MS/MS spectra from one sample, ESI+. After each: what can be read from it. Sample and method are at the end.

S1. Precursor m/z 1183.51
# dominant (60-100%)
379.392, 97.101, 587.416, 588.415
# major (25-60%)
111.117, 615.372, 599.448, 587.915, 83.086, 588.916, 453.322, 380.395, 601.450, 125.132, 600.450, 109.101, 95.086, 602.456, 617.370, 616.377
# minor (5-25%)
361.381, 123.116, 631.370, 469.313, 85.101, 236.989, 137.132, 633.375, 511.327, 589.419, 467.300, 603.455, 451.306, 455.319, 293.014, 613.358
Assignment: Low-mass fragments fit 125.132 C9H17+, 123.116 C9H15+, 111.117 C8H15+, 109.101 C8H13+, 97.101 C7H13+, 95.086 C7H11+, 85.101 C6H13+, 83.086 C6H11+. No formula scored well. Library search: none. Observed at 16.2 min.

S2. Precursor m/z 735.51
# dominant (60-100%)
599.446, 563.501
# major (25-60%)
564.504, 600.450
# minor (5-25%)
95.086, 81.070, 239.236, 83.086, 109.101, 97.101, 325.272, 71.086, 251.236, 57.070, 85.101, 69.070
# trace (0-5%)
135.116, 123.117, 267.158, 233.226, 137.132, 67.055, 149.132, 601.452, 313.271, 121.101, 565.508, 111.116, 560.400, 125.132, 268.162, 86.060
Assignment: Low-mass fragments fit 109.101 C8H13+, 97.101 C7H13+, 95.086 C7H11+, 85.101 C6H13+, 83.086 C6H11+, 81.070 C6H9+, 71.086 C5H11+, 69.070 C5H9+, 57.070 C4H9+. No formula scored well. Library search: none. Observed at 16.0 min.

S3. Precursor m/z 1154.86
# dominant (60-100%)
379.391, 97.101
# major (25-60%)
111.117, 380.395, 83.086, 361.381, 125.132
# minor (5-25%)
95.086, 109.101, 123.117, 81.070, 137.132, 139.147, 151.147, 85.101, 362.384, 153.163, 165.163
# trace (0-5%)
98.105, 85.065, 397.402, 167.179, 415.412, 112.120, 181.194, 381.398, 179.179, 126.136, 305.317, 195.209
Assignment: Low-mass fragments fit 125.132 C9H17+, 123.117 C9H15+, 111.117 C8H15+, 109.101 C8H13+, 97.101 C7H13+, 95.086 C7H11+, 85.101 C6H13+, 83.086 C6H11+, 81.070 C6H9+. No formula scored well. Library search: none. Observed at 16.2 min.

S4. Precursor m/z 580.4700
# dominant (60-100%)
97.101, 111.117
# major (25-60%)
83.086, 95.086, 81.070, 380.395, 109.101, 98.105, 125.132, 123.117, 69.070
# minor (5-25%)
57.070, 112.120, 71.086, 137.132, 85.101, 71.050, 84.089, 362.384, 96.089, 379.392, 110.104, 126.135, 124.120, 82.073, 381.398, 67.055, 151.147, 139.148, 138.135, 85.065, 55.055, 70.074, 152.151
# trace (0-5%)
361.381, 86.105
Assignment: Low-mass fragments fit 125.132 C9H17+, 123.117 C9H15+, 111.117 C8H15+, 109.101 C8H13+, 97.101 C7H13+, 95.086 C7H11+, 85.101 C6H13+, 85.065 C5H9O+, 83.086 C6H11+, 81.070 C6H9+, 71.086 C5H11+, 71.050 C4H7O+, 69.070 C5H9+, 67.055 C5H7+, 57.070 C4H9+, 55.055 C4H7+. No formula scored well. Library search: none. Observed at 16.3 min.

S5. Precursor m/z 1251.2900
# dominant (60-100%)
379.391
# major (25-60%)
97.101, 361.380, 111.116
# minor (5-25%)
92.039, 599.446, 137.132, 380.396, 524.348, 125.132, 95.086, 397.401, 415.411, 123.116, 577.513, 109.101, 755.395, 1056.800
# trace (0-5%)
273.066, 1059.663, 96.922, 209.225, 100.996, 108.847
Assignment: Low-mass fragments fit 137.132 C10H17+, 111.116 C8H15+, 109.101 C8H13+, 97.101 C7H13+, 95.086 C7H11+. No formula scored well. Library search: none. Observed at 16.2 min.

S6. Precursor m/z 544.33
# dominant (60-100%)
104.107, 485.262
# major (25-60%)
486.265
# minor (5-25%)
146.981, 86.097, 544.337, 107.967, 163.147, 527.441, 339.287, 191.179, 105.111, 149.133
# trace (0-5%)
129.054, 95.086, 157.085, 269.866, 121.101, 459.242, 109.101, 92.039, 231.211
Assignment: Low-mass fragments fit 149.133 C11H17+, 104.107 C5H14NO+, 86.097 C5H12N+. Commonly read as 104.107 (choline), though other structures fit. No formula scored well. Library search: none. Observed at 15.9 min.

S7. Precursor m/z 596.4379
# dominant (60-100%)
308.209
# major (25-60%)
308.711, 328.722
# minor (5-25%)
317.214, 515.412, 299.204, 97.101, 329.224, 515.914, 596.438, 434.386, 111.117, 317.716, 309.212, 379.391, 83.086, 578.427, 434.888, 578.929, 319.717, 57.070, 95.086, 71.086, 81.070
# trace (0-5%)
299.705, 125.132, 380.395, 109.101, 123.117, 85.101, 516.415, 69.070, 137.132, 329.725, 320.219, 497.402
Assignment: Low-mass fragments fit 111.117 C8H15+, 97.101 C7H13+, 95.086 C7H11+, 83.086 C6H11+, 81.070 C6H9+, 71.086 C5H11+, 57.070 C4H9+. No formula scored well. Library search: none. Observed at 16.2 min.

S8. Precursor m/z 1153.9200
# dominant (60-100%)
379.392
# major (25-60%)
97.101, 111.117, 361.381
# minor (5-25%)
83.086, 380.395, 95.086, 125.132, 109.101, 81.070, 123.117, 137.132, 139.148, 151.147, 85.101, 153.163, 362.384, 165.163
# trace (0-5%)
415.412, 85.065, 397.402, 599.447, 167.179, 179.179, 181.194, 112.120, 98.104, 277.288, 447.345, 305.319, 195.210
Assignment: Low-mass fragments fit 125.132 C9H17+, 123.117 C9H15+, 111.117 C8H15+, 109.101 C8H13+, 97.101 C7H13+, 95.086 C7H11+, 85.101 C6H13+, 83.086 C6H11+, 81.070 C6H9+. No formula scored well. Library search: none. Observed at 16.0 min.

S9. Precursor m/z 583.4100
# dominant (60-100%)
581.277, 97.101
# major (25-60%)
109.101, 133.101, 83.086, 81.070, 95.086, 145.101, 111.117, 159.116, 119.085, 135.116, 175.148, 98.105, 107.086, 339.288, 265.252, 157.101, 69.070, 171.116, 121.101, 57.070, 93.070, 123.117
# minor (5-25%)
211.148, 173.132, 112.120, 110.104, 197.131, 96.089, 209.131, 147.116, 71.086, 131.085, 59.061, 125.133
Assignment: Low-mass fragments fit 133.101 C10H13+, 125.133 C9H17+, 123.117 C9H15+, 121.101 C9H13+, 119.085 C9H11+, 111.117 C8H15+, 109.101 C8H13+, 107.086 C8H11+, 97.101 C7H13+, 95.086 C7H11+, 93.070 C7H9+, 83.086 C6H11+, 81.070 C6H9+, 71.086 C5H11+, 69.070 C5H9+, 59.061 C2H7N2+, 57.070 C4H9+. No formula scored well. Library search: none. Observed at 16.0 min.

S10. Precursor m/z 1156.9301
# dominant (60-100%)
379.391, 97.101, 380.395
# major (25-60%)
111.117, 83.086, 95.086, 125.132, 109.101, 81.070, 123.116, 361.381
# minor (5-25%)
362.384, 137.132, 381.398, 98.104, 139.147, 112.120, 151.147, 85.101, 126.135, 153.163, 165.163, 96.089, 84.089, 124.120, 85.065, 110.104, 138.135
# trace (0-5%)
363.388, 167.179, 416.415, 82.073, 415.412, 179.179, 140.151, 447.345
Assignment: Low-mass fragments fit 125.132 C9H17+, 123.116 C9H15+, 111.117 C8H15+, 109.101 C8H13+, 97.101 C7H13+, 95.086 C7H11+, 85.101 C6H13+, 85.065 C5H9O+, 83.086 C6H11+, 81.070 C6H9+. No formula scored well. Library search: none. Observed at 16.1 min.

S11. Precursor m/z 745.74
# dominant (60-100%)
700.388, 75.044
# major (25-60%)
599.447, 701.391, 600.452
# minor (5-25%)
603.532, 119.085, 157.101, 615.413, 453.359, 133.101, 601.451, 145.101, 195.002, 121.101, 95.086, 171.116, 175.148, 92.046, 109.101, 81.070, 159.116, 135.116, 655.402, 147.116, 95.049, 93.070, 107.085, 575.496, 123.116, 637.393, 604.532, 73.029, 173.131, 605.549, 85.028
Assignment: Low-mass fragments fit 135.116 C10H15+, 133.101 C10H13+, 121.101 C9H13+, 119.085 C9H11+, 109.101 C8H13+, 107.085 C8H11+, 95.086 C7H11+, 95.049 C6H7O+, 93.070 C7H9+, 85.028 C4H5O2+, 81.070 C6H9+, 75.044 C3H7O2+, 73.029 C3H5O2+. No formula scored well. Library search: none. Observed at 16.0 min.

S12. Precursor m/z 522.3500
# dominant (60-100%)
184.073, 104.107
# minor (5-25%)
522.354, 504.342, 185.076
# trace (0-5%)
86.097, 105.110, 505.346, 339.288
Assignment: Low-mass fragments fit 104.107 C5H14NO+. Commonly read as 104.107 (choline), though other structures fit. No formula scored well. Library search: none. Observed at 16.1 min.

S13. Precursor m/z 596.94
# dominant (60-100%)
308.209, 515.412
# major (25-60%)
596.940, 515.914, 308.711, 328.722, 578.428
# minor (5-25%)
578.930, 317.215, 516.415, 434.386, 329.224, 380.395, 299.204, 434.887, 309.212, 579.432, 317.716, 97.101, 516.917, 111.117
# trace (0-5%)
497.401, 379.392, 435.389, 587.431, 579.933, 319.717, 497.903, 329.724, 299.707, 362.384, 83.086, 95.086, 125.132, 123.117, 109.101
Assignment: Low-mass fragments fit 111.117 C8H15+, 97.101 C7H13+. No formula scored well. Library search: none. Observed at 16.2 min.

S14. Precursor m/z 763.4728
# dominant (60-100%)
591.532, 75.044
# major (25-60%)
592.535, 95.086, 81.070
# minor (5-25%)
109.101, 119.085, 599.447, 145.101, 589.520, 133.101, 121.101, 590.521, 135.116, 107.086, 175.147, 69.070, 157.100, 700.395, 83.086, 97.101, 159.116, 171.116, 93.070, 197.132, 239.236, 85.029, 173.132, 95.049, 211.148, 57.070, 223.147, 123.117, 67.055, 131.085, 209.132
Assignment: Low-mass fragments fit 173.132 C13H17+, 135.116 C10H15+, 123.117 C9H15+, 119.085 C9H11+, 109.101 C8H13+, 107.086 C8H11+, 97.101 C7H13+, 95.086 C7H11+, 93.070 C7H9+, 85.029 C4H5O2+, 83.086 C6H11+, 81.070 C6H9+, 75.044 C3H7O2+, 69.070 C5H9+, 67.055 C5H7+, 57.070 C4H9+. No formula scored well. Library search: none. Observed at 16.0 min.

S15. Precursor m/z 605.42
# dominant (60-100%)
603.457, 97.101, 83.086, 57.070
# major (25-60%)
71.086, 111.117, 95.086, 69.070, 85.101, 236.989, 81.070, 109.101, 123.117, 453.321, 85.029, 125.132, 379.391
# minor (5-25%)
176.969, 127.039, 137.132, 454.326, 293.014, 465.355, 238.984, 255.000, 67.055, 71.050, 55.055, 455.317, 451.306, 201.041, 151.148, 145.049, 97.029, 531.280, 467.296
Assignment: Low-mass fragments fit 125.132 C9H17+, 123.117 C9H15+, 111.117 C8H15+, 109.101 C8H13+, 97.101 C7H13+, 97.029 C5H5O2+, 95.086 C7H11+, 85.101 C6H13+, 85.029 C4H5O2+, 83.086 C6H11+, 81.070 C6H9+, 71.086 C5H11+, 71.050 C4H7O+, 69.070 C5H9+, 67.055 C5H7+, 57.070 C4H9+, 55.055 C4H7+. No formula scored well. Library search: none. Observed at 16.1 min.

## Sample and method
Species: Nostoc punctiforme
Instrument: Q Exactive
Preparation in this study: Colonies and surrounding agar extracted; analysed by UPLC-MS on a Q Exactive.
Genotype: pks2 knockout
Strain: ATCC 29133 (PCC 73102)
Extract: agar surrounding colonies
Title: Nostoc punctiforme ATCC 29133
